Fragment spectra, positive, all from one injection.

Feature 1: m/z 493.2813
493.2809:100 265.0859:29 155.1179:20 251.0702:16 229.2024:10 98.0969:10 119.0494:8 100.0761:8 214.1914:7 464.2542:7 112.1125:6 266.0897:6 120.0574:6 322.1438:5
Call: [M+H]+ of C28H36N4O4; a weak lead is O=C1CC2NCCCNCCCCN(CCCN1)C(=O)C1c3c(cccc32)OC1c1ccc(O)cc1 or something close to it. RT 118 s.
Peak assignments: 98.0969 = C6H12N+; 100.0761 = C5H10NO+; 112.1125 = C7H14N+; 119.0494 = C8H7O+; 120.0574 = C8H8O+•; 155.1179 = C8H15N2O+; 214.1914 = C11H24N3O+; 229.2024 = C11H25N4O+; 251.0702 = C16H11O3+; 265.0859 = C17H13O3+; 322.1438 = C20H20NO3+; 464.2542 = C27H34N3O4+ (CH3N lost); 493.2809 = C28H37N4O4+ precursor
Ranked candidates for C28H36N4O4 [M+H]+: 27% O=C1C2c3cc(ccc3OC2c2ccc(O)cc2)C2CC(O)=NCCCN1CCCCNCCCN2; 15% O=C1CC2NCCCNCCCCN(CCCN1)C(=O)C=Cc1ccc(O)c(c1)Oc1ccc2cc1; 14% O=C1CC2NCCCNCCCCN(CCCN1)C(=O)C1c3c(cccc32)OC1c1ccc(O)cc1; 44% not listed

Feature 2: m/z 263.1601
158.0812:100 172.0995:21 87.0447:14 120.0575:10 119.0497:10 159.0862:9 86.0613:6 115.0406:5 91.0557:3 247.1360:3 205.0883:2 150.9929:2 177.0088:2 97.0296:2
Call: Tentative composition C11H23N2O5+. RT 119 s.
Peak assignments: 87.0447 = C4H7O2+; 119.0497 = C8H7O+; 158.0812 = C7H12NO3+; 172.0995 = C11H12N2+•
Ranked candidates: 6% NCCOCCOCCNC(=O)CCCC(=O)O as [M+H]+; 6% 2-(butanoylamino)-5-ethoxy-5-oxopentanoic acid, CCCC(=O)NC(CCC(=O)OCC)C(=O)O as [M+NH4]+; 88% not listed

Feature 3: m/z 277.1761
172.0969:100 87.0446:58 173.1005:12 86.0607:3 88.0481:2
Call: Tentative composition C12H25N2O5+. RT 121 s.
Peak assignments: 87.0446 = C4H7O2+; 172.0969 = C8H14NO3+

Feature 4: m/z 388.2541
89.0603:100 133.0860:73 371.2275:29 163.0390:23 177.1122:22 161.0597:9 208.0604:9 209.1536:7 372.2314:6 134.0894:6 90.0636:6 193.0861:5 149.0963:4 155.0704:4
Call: Likely Octaethylene glycol, OCCOCCOCCOCCOCCOCCOCCOCCO (C16H34O9, [M+NH4]+). RT 122 s.
Peak assignments: 89.0603 = C4H9O2+; 133.0860 = C6H13O3+; 149.0963 = C10H13O+; 155.0704 = C8H11O3+; 161.0597 = C10H9O2+; 163.0390 = C9H7O3+; 177.1122 = C8H17O4+; 193.0861 = C11H13O3+; 209.1536 = C13H21O2+; 371.2275 = C16H35O9+ (NH3 lost)
Ranked candidates for C16H34O9 [M+NH4]+: 87% Octaethylene glycol, OCCOCCOCCOCCOCCOCCOCCOCCO; 13% not listed

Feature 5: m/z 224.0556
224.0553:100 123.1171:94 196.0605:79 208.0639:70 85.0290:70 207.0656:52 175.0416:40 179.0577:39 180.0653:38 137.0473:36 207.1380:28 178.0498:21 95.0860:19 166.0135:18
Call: Ion formula C10H10NO5+; adduct and structure open. This scan alone may not settle the call. RT 122 s.

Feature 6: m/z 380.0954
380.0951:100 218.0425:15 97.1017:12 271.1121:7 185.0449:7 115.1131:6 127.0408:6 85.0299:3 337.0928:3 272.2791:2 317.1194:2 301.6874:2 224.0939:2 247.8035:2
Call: Tentative composition C15H19NNaO9+. RT 124 s.

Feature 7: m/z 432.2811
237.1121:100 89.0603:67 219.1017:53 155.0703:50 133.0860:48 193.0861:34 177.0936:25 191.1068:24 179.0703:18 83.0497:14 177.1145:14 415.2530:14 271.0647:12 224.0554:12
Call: Likely Nonaethylene glycol, OCCOCCOCCOCCOCCOCCOCCOCCOCCO or a close isomer (C18H38O10, [M+NH4]+). RT 124 s.
Peak assignments: 83.0497 = C5H7O+; 89.0603 = C4H9O2+; 133.0860 = C6H13O3+; 155.0703 = C8H11O3+; 177.1145 = C11H15NO+•; 179.0703 = C10H11O3+; 191.1068 = C12H15O2+; 193.0861 = C11H13O3+; 219.1017 = C13H15O3+; 237.1121 = C13H17O4+; 415.2530 = C18H39O10+ (NH3 lost)
Ranked candidates for C18H38O10 [M+NH4]+: 49% Nonaethylene glycol, OCCOCCOCCOCCOCCOCCOCCOCCOCCO; 51% not listed

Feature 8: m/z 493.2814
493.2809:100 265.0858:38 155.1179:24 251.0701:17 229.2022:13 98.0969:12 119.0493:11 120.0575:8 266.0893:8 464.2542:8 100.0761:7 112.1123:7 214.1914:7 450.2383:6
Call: [M+H]+ of C28H36N4O4; a weak lead is O=C1C2c3cc(ccc3OC2c2ccc(O)cc2)C2CC(O)=NCCCN1CCCCNCCCN2 or something close to it. Class: 2-arylbenzofuran flavonoids. RT 124 s.
Peak assignments: 98.0969 = C6H12N+; 100.0761 = C5H10NO+; 112.1123 = C7H14N+; 119.0493 = C8H7O+; 120.0575 = C8H8O+•; 155.1179 = C8H15N2O+; 214.1914 = C11H24N3O+; 229.2022 = C11H25N4O+; 251.0701 = C16H11O3+; 265.0858 = C17H13O3+; 450.2383 = C26H32N3O4+ (C2H5N lost); 464.2542 = C27H34N3O4+ (CH3N lost); 493.2809 = C28H37N4O4+ precursor
Ranked candidates for C28H36N4O4 [M+H]+: 35% O=C1C2c3cc(ccc3OC2c2ccc(O)cc2)C2CC(O)=NCCCN1CCCCNCCCN2; 12% O=C1CC2NCCCNCCCCN(CCCN1)C(=O)C=Cc1ccc(O)c(c1)Oc1ccc2cc1; 11% O=C1CC2NCCCNCCCCN(CCCN1)C(=O)C1c3c(cccc32)OC1c1ccc(O)cc1; 6% O=C1CC2NCCCCNCCCN(CCCN1)C(=O)C1c3cc2ccc3OC1c1ccc(O)cc1; 36% not listed

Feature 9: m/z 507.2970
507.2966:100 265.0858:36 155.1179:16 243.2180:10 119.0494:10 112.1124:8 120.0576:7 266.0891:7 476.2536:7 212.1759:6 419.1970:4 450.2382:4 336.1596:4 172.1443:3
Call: Low-mass fragments fit 172.1443 C8H18N3O+, 112.1124 C7H14N+. Formula candidates: C29H39N4O4+, score 0.09. RT 125 s.

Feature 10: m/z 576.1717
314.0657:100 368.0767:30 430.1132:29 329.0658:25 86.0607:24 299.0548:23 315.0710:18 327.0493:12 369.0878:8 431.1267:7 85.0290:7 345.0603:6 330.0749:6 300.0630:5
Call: Neutral losses: C6H10O4 to 430.1132. Low-mass fragments fit 86.0607 C4H8NO+, 85.0290 C4H5O2+. RT 125 s.

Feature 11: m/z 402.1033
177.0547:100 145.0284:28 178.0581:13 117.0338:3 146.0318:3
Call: Likely formula C16H16O11 ([M+NH4]+, ion C16H20NO11+). RT 128 s.
Peak assignments: 145.0284 = C9H5O2+; 177.0547 = C10H9O3+
Ranked candidates for C16H16O11 [M+NH4]+: 30% 2-Feruloylhydroxycitric acid, COc1cc(C=CC(=O)OC(C(=O)O)C(O)(CC(=O)O)C(=O)O)ccc1O; 70% not listed

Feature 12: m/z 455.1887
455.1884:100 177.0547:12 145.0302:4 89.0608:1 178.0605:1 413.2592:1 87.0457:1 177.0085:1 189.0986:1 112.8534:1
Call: Tentative composition C20H32NaO10+. Another ion of the same compound would help confirm this. RT 128 s.
Peak assignments: 89.0608 = C4H9O2+; 177.0547 = C10H9O3+; 455.1884 = C20H32NaO10+ precursor

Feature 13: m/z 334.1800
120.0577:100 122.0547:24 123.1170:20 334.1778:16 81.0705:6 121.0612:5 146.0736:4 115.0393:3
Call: Likely formula C16H28ClNO4 ([M+H]+, ion C16H29ClNO4+). RT 128 s.
Peak assignments: 81.0705 = C6H9+; 120.0577 = C5H11ClN+; 123.1170 = C9H15+; 334.1778 = C16H29ClNO4+ precursor
Ranked candidates for C16H28ClNO4 [M+H]+: 14% CC1(C)CC(OC(=O)CCCC(=O)O)CC(C)(C)N1CCCl (in silico); 86% not listed

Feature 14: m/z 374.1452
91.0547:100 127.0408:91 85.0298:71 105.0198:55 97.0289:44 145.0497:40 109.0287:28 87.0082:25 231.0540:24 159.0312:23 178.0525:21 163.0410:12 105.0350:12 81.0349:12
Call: Tentative composition C16H24NO9+. This scan alone may not settle the call. RT 130 s.

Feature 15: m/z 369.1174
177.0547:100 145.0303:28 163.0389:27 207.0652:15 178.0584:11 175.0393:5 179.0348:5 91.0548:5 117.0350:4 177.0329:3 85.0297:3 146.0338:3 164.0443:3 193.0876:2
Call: [M+H]+ of C17H20O9; a weak lead is 3-O-Feruloylquinic acid, COc1cc(C=CC(=O)OC2CC(O)(C(=O)O)CC(O)C2O)ccc1O or something close to it. This scan alone may not settle the call. RT 130 s.
Peak assignments: 91.0548 = C7H7+; 163.0389 = C9H7O3+; 175.0393 = C10H7O3+; 177.0547 = C10H9O3+; 179.0348 = C9H7O4+; 207.0652 = C11H11O4+
Ranked candidates for C17H20O9 [M+H]+: 15% 4-Feruloylquinic acid, COc1cc(C=CC(=O)OC2C(O)CC(O)(C(=O)O)CC2O)ccc1O; 11% 3-O-Feruloylquinic acid, COc1cc(C=CC(=O)OC2CC(O)(C(=O)O)CC(O)C2O)ccc1O; 4% Methyl chlorogenate, COC(=O)C1(O)CC(O)C(O)C(OC(=O)C=Cc2ccc(O)c(O)c2)C1; 70% not listed

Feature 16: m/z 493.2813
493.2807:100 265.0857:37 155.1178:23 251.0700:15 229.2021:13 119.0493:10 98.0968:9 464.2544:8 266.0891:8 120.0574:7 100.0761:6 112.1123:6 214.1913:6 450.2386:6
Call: [M+H]+ of C28H36N4O4; a weak lead is O=C1C2c3cc(ccc3OC2c2ccc(O)cc2)C2CC(O)=NCCCN1CCCCNCCCN2 or something close to it. RT 130 s.
Peak assignments: 98.0968 = C6H12N+; 100.0761 = C5H10NO+; 112.1123 = C7H14N+; 119.0493 = C8H7O+; 120.0574 = C8H8O+•; 155.1178 = C8H15N2O+; 214.1913 = C11H24N3O+; 229.2021 = C11H25N4O+; 251.0700 = C16H11O3+; 265.0857 = C17H13O3+; 450.2386 = C26H32N3O4+ (C2H5N lost); 464.2544 = C27H34N3O4+ (CH3N lost); 493.2807 = C28H37N4O4+ precursor
Ranked candidates for C28H36N4O4 [M+H]+: 35% O=C1C2c3cc(ccc3OC2c2ccc(O)cc2)C2CC(O)=NCCCN1CCCCNCCCN2; 12% O=C1CC2NCCCNCCCCN(CCCN1)C(=O)C=Cc1ccc(O)c(c1)Oc1ccc2cc1; 11% O=C1CC2NCCCNCCCCN(CCCN1)C(=O)C1c3c(cccc32)OC1c1ccc(O)cc1; 6% O=C1CC2NCCCCNCCCN(CCCN1)C(=O)C1c3cc2ccc3OC1c1ccc(O)cc1; 36% not listed

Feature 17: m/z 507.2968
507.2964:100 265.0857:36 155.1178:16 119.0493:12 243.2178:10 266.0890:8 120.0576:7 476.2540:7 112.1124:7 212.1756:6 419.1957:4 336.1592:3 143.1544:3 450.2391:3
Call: Neutral losses: CH5N to 476.2540. Low-mass fragments fit 143.1544 C8H19N2+, 112.1124 C7H14N+. Formula candidates: C29H39N4O4+, score 0.09. RT 131 s.

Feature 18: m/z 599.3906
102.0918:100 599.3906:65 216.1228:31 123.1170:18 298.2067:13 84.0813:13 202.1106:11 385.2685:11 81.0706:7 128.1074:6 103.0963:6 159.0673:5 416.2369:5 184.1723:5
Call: Low-mass fragments fit 128.1074 C7H14NO+, 123.1170 C9H15+, 102.0918 C5H12NO+, 84.0813 C5H10N+, 81.0706 C6H9+. RT 132 s.

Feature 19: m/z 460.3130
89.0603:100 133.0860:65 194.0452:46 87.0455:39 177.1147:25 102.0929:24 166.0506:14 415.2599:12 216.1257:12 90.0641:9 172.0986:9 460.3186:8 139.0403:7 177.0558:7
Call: Tentative composition C20H46NO10+. RT 132 s.
Peak assignments: 89.0603 = C4H9O2+; 133.0860 = C6H13O3+; 166.0506 = C8H8NO3+; 177.0558 = C10H9O3+; 177.1147 = C11H15NO+•

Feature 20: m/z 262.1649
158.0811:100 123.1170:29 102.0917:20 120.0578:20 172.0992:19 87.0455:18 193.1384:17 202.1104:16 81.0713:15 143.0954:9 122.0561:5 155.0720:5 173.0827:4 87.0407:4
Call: Tentative composition C12H24NO5+. RT 132 s.
Peak assignments: 102.0917 = C5H12NO+; 120.0578 = C8H8O+•; 123.1170 = C9H15+; 158.0811 = C7H12NO3+

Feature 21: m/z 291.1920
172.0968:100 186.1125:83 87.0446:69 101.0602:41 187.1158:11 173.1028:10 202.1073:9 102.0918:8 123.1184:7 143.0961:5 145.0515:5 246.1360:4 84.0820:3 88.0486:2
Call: Low-mass fragments fit 102.0918 C5H12NO+, 101.0602 C5H9O2+, 87.0446 C4H7O2+. Formula candidates: C13H27N2O5+, score 0.20. RT 133 s.

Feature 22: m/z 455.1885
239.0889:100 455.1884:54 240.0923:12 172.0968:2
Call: Reads as metal adduct ion. RT 134 s.

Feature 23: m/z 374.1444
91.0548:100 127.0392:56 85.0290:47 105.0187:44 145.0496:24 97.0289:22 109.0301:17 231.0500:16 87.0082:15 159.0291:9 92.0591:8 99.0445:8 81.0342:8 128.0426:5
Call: [M+NH4]+ of C16H20O9; a weak lead is O=C(O)CC(=O)OCC1OC(OCc2ccccc2)C(O)C(O)C1O or something close to it. Class: Organooxygen compounds. RT 136 s.
Peak assignments: 81.0342 = C5H5O+; 85.0290 = C4H5O2+; 87.0082 = C3H3O3+; 91.0548 = C7H7+; 97.0289 = C5H5O2+; 99.0445 = C5H7O2+; 105.0187 = C3H5O4+; 127.0392 = C6H7O3+; 145.0496 = C6H9O4+; 159.0291 = C6H7O5+; 231.0500 = C9H11O7+
Ranked candidates for C16H20O9 [M+NH4]+: 56% O=C(O)CC(=O)OCC1OC(OCc2ccccc2)C(O)C(O)C1O; 44% not listed

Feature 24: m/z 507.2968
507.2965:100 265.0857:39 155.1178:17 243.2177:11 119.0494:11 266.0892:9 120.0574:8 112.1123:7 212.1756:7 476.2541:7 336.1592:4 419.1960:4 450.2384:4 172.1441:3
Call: Neutral losses: CH5N to 476.2541. Low-mass fragments fit 172.1441 C8H18N3O+, 112.1123 C7H14N+. Formula candidates: C29H39N4O4+, score 0.09. RT 136 s.

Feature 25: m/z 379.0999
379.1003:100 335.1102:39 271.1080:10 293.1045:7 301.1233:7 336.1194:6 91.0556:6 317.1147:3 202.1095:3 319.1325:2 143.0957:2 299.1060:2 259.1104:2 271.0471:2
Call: [M+Na]+ of C16H20O9; a weak lead is O=C(O)CC(=O)OCC1OC(OCc2ccccc2)C(O)C(O)C1O or something close to it. Another ion of the same compound would help confirm this. RT 137 s.
Peak assignments: 335.1102 = C15H20NaO7+ (CO2 lost); 379.1003 = C16H20NaO9+ precursor

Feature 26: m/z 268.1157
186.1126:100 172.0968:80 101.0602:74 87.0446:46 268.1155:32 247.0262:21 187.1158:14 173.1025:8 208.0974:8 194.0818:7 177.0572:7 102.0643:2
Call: Likely formula C11H19NO5 ([M+Na]+, ion C11H19NNaO5+). Another ion of the same compound would help confirm this. RT 138 s.
Peak assignments: 87.0446 = C4H7O2+; 101.0602 = C5H9O2+; 172.0968 = C8H14NO3+ (C3H5NaO2 lost); 186.1126 = C9H16NO3+ (C2H3NaO2 lost); 194.0818 = C10H12NO3+ (CH7NaO2 lost); 208.0974 = C11H14NO3+ (H5NaO2 lost); 268.1155 = C11H19NNaO5+ precursor

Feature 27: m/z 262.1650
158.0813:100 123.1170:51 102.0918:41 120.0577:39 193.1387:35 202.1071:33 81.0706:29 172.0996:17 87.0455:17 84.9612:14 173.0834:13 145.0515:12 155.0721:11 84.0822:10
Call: Tentative composition C12H24NO5+. RT 138 s.
Peak assignments: 81.0706 = C6H9+; 102.0918 = C5H12NO+; 120.0577 = C8H8O+•; 123.1170 = C9H15+; 158.0813 = C7H12NO3+; 202.1071 = C9H16NO4+ (C3H8O lost)

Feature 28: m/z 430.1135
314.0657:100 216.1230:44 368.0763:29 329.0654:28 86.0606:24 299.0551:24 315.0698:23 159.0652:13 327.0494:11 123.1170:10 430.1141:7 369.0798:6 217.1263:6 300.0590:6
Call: Tentative composition C21H20NO9+. RT 138 s.
Peak assignments: 86.0606 = C4H8NO+; 159.0652 = C7H11O4+; 299.0551 = C16H11O6+; 314.0657 = C16H12NO6+; 327.0494 = C17H11O7+; 329.0654 = C17H13O7+; 368.0763 = C19H14NO7+ (C2H6O2 lost); 430.1141 = C21H20NO9+ precursor

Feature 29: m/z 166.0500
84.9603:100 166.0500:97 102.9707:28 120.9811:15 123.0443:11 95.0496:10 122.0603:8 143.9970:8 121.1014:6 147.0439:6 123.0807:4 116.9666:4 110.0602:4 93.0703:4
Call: Probably not a sample metabolite as such: calcium adduct ion, CaC2H12N3O3+. RT 139 s.

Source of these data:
Sample origin: Zea mays
Acquired on: Q-Exactive
Method: Q-Exactive LC-MS/MS
Health: infected
Study: 3D-Maize I
